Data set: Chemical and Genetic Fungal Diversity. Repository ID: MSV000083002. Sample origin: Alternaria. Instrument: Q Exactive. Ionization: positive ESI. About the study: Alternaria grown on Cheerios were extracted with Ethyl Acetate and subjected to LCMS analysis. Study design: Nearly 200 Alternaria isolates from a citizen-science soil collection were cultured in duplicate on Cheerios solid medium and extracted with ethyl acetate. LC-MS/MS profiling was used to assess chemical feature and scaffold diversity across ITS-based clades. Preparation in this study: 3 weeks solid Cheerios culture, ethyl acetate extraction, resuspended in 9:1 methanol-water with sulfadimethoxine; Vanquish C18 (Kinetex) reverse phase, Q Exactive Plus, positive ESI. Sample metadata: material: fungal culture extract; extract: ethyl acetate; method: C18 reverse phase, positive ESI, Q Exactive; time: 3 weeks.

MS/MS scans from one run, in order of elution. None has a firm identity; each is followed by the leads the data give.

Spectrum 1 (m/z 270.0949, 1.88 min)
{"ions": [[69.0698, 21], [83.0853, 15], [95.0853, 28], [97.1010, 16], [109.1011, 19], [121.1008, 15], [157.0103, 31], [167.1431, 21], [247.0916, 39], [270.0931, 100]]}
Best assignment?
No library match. Formula: undetermined. Low-mass fragments fit 83.0853 C6H11+, 69.0698 C5H9+.

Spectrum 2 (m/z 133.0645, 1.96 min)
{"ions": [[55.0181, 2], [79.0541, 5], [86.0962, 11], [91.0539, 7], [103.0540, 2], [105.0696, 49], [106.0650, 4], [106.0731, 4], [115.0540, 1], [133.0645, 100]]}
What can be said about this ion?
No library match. Formula: undetermined. Losses from the precursor: CO to 105.0696, C2H2O to 91.0539. Low-mass fragments fit 105.0696 C8H9+, 103.0540 C8H7+, 91.0539 C7H7+, 86.0962 C5H12N+, 79.0541 C6H7+, 55.0181 C3H3O+. Commonly read as 91.0539 (benzyl or tropylium), 86.0962 (leucine or isoleucine immonium), though other structures fit.

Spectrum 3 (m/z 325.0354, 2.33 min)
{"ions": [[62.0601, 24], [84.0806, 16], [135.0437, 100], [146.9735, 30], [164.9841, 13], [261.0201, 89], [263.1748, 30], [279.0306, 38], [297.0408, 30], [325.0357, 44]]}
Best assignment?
Reads as metal adduct ion.

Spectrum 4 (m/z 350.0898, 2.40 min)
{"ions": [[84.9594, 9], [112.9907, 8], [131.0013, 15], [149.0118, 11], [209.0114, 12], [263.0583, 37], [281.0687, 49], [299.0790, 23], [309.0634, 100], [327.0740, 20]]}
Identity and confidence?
Reads as metal adduct ion.

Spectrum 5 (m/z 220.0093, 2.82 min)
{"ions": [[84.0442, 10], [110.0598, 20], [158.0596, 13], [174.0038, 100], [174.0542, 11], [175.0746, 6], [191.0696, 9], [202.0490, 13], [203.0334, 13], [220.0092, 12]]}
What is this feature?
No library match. Tentative formulas, best first: C7H10NO3S2+ 0.52. If right, neutral C7H9NO3S2, [M+H]+. If C7H10NO3S2+: main product ions: 174.0038 C6H8NOS2+, 110.0598 C6H8NO+, 84.0442 C4H6NO+. Losses from the precursor: CH2O2 to 174.0038.

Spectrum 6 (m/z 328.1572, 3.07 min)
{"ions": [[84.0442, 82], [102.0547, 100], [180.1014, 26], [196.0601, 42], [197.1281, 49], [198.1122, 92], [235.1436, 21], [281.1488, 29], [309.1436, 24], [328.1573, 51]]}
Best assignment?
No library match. Tentative formulas, best first: C16H26NO4S+ 0.17. Low-mass fragments fit 102.0547 C4H8NO2+, 84.0442 C4H6NO+. Commonly read as 84.0442 (glutamate or glutamine fragment), though other structures fit.

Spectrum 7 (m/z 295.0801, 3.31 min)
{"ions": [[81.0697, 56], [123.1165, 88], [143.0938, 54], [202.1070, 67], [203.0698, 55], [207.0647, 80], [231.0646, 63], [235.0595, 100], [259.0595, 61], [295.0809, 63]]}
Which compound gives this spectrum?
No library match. Formula: undetermined. Losses from the precursor: 2 H2O to 259.0595, C2H4O2 to 235.0595, CH2O2 + H2O to 231.0646. Low-mass fragments fit 81.0697 C6H9+.

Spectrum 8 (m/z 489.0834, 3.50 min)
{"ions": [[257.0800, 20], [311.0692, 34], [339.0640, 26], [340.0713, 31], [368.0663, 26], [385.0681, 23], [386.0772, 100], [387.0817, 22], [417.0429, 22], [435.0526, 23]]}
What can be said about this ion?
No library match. Formula: undetermined. Losses from the precursor: 3 H2O to 435.0526.

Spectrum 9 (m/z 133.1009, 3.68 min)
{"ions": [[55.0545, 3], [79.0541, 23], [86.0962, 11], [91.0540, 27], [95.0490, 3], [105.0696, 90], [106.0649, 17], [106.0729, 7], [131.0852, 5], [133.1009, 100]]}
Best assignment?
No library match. Formula: undetermined. Losses from the precursor: C2H4 to 105.0696, C3H6 to 91.0540. Low-mass fragments fit 131.0852 C10H11+, 105.0696 C8H9+, 91.0540 C7H7+, 79.0541 C6H7+. Commonly read as 91.0540 (benzyl or tropylium), though other structures fit.

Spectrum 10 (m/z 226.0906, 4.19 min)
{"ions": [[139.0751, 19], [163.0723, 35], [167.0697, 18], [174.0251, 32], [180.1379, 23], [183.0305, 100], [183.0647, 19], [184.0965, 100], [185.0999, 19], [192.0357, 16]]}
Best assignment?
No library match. Formula: undetermined. Low-mass fragments fit 139.0751 C8H11O2+.

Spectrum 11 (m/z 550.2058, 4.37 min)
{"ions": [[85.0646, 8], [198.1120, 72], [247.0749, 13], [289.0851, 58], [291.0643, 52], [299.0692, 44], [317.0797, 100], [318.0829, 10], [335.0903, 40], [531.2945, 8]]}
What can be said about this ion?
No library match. Formula: undetermined. Low-mass fragments fit 85.0646 C5H9O+.

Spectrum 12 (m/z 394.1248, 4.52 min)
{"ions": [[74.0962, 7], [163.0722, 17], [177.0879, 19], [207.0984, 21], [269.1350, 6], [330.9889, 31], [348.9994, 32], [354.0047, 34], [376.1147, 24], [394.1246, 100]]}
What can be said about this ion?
Composition C20H21NNaO6+; not identified further. This ion alone may not settle the call.

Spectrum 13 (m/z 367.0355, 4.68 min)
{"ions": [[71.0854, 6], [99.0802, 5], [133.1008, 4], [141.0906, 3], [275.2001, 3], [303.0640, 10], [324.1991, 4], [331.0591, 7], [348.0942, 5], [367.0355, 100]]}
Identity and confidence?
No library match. Tentative formulas, best first: C12H16ClN2O7S+ 0.11. Losses from the precursor: HCl to 331.0591. Low-mass fragments fit 141.0906 C8H13O2+, 133.1008 C10H13+, 99.0802 C6H11O+, 71.0854 C5H11+.

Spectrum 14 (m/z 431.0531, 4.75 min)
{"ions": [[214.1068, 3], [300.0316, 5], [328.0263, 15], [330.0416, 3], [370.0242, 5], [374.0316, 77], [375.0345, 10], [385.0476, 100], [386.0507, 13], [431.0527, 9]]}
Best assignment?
Likely formula C19H14N2O8S ([M+H]+, ion C19H15N2O8S+). Class: Carboxylic acids and derivatives.
Peak formulas, by exact mass: 300.0316: C15H10NO4S+ loss of C4H5NO4; 328.0263: C16H10NO5S+ loss of C3H5NO3; 374.0316: C17H12NO7S+ loss of C2H3NO; 385.0476: C18H13N2O6S+ loss of CH2O2; 431.0527: C19H15N2O8S+ precursor

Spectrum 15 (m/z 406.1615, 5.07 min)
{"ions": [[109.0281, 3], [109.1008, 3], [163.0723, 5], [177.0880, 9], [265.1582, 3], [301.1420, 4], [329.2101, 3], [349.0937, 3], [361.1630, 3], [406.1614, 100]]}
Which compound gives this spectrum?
Tentative composition C22H25NNaO5+.
Peak formulas, by exact mass: 109.0281: C6H5O2+; 109.1008: C8H13+; 163.0723: C8H12NaO2+; 177.0880: C9H14NaO2+; 265.1582: C19H21O+ loss of C3H4NNaO4; 301.1420: C18H21O4+ loss of C4H4NNaO; 361.1630: C21H24NNaO3+•; 406.1614: C22H25NNaO5+ precursor

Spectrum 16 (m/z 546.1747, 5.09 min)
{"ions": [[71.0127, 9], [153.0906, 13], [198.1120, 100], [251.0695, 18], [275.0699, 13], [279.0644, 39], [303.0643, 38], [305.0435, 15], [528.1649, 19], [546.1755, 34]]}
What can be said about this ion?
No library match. Tentative formulas, best first: C30H28NO9+ 0.90. If C30H28NO9+: main product ions: 528.1649 C30H26NO8+, 303.0643 C19H11O4+, 279.0644 C17H11O4+, 275.0699 C18H11O3+, 251.0695 C16H11O3+, 198.1120 C10H16NO3+, 153.0906 C9H13O2+, 71.0127 C3H3O2+. Losses from the precursor: H2O to 528.1649.

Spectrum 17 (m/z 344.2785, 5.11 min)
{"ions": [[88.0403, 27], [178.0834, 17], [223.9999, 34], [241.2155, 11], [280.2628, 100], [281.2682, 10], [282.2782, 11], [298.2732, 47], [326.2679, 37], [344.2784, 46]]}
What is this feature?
Composition C19H38NO4+; not identified further. A better scan would help confirm this.
Peak formulas, by exact mass: 241.2155: C15H29O2+ loss of C4H9NO2; 280.2628: C18H34NO+ loss of CH2O2 + H2O; 282.2782: C18H36NO+ loss of CH2O3; 298.2732: C18H36NO2+ loss of CH2O2; 326.2679: C19H36NO3+ loss of H2O; 344.2784: C19H38NO4+ precursor

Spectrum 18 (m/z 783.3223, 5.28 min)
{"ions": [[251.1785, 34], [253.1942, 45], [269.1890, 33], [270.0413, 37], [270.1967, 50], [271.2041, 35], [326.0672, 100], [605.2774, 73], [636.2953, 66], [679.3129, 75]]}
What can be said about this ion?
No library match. Formula: undetermined.

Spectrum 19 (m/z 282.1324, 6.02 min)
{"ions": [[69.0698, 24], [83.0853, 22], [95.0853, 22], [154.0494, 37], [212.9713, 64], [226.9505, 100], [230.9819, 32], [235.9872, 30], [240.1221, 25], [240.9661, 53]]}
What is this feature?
Tentative composition C14H20NO5+. This ion alone may not settle the call.

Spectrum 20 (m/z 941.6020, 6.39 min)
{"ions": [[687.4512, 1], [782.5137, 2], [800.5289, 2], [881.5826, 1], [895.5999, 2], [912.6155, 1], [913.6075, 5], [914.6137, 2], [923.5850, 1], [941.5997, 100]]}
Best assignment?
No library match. Formula: undetermined. Losses from the precursor: CO to 913.6075, C2H4O2 to 881.5826.

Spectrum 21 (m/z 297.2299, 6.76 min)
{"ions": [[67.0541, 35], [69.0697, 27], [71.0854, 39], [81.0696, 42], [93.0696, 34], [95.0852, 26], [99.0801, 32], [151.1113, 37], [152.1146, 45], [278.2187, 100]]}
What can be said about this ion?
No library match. Formula: undetermined. Low-mass fragments fit 95.0852 C7H11+, 93.0696 C7H9+, 81.0696 C6H9+, 71.0854 C5H11+, 69.0697 C5H9+, 67.0541 C5H7+.

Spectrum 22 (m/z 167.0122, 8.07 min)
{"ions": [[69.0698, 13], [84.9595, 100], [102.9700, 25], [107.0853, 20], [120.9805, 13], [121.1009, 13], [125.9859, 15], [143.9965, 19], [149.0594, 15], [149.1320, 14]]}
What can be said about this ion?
Likely calcium adduct ion: CaC5H7N2O2+.

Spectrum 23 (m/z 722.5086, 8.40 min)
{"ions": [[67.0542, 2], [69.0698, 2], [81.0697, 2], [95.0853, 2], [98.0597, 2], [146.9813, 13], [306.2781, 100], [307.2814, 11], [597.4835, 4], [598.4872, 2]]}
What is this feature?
Tentative composition C41H73NO7P+. This ion alone may not settle the call.
Peak formulas, by exact mass: 306.2781: C20H36NO+

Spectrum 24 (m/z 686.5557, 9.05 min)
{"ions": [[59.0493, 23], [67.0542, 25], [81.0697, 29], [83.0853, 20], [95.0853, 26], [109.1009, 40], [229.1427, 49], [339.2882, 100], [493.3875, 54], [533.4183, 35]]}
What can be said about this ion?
Tentative composition C39H76NO8+.
Peak formulas, by exact mass: 59.0493: C3H7O+; 67.0542: C5H7+; 81.0697: C6H9+; 83.0853: C6H11+; 95.0853: C7H11+; 109.1009: C8H13+; 229.1427: C12H21O4+; 339.2882: C21H39O3+

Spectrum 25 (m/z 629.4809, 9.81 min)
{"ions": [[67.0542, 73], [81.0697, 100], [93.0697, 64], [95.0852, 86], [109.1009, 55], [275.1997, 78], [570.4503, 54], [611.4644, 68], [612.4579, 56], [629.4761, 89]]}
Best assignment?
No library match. Tentative formulas, best first: C33H65N4O7+ 0.30. Low-mass fragments fit 109.1009 C8H13+, 95.0852 C7H11+, 93.0697 C7H9+, 81.0697 C6H9+, 67.0542 C5H7+.

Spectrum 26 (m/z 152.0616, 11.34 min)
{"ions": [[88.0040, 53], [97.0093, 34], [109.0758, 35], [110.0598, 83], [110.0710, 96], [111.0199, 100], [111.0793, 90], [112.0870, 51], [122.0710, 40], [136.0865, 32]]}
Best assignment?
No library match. Formula: undetermined.
